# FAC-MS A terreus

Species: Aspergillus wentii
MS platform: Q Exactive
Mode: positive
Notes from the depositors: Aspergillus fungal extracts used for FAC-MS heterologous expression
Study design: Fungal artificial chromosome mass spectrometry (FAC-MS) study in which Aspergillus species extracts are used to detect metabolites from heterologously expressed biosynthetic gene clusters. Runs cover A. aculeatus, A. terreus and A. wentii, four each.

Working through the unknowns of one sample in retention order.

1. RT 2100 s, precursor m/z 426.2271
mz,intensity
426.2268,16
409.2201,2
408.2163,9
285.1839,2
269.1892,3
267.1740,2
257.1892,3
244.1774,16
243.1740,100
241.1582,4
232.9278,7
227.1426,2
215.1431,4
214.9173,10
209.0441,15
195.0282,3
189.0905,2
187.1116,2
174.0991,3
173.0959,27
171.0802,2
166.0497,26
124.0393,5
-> No confident match or formula.

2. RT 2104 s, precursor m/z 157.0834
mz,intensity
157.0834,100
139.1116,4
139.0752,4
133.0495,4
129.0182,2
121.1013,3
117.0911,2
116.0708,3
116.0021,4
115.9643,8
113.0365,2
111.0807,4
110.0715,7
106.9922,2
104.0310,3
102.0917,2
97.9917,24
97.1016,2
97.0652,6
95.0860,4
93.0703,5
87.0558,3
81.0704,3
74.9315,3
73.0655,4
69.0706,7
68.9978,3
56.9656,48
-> Low-mass fragments fit 116.0708 C5H10NO2+, 110.0715 C5H8N3+.

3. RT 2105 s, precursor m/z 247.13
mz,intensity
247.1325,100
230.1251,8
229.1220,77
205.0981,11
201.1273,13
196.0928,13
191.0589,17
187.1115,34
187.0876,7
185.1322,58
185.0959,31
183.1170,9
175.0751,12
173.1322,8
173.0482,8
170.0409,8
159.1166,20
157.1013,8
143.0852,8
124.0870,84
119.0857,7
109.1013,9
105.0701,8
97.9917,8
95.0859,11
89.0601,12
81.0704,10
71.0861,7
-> Low-mass fragments fit 124.0870 C6H10N3+, 119.0857 C9H11+, 109.1013 C8H13+, 105.0701 C8H9+, 95.0859 C7H11+.

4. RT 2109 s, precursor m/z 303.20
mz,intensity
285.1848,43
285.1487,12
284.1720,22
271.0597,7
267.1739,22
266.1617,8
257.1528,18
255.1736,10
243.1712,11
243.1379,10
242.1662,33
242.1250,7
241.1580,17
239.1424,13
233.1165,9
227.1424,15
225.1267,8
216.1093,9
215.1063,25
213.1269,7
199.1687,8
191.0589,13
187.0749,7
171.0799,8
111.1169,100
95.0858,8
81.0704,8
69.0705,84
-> Low-mass fragments fit 111.1169 C8H15+, 95.0858 C7H11+.

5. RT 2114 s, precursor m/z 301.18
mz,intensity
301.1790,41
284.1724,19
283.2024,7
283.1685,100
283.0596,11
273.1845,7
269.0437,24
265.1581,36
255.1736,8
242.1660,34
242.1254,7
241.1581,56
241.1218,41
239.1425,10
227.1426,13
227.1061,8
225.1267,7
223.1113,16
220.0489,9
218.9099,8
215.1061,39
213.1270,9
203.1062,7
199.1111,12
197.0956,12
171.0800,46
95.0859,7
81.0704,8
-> Low-mass fragments fit 95.0859 C7H11+.

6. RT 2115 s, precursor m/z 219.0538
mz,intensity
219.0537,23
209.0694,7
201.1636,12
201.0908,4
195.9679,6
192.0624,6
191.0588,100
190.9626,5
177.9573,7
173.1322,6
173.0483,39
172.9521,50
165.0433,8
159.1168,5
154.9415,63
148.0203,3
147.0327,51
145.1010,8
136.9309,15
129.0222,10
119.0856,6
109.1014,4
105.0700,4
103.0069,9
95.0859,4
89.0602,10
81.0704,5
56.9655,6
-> Not annotated.

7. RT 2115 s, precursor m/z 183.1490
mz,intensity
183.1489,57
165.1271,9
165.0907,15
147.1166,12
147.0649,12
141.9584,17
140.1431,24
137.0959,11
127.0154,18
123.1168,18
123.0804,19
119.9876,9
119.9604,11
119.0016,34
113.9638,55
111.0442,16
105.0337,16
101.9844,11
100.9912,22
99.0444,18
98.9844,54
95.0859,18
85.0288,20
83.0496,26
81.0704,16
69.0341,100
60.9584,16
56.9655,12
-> Low-mass fragments fit 140.1431 C9H18N+, 137.0959 C9H13O+, 123.1168 C9H15+, 123.0804 C8H11O+, 95.0859 C7H11+.

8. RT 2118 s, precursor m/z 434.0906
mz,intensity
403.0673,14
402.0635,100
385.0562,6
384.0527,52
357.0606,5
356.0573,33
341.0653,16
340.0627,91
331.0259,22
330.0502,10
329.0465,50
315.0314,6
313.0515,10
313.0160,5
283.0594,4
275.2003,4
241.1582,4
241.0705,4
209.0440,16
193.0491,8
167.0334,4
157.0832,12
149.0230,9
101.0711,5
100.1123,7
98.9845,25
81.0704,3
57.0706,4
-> Low-mass fragments fit 101.0711 C4H9N2O+, 100.1123 C6H14N+.
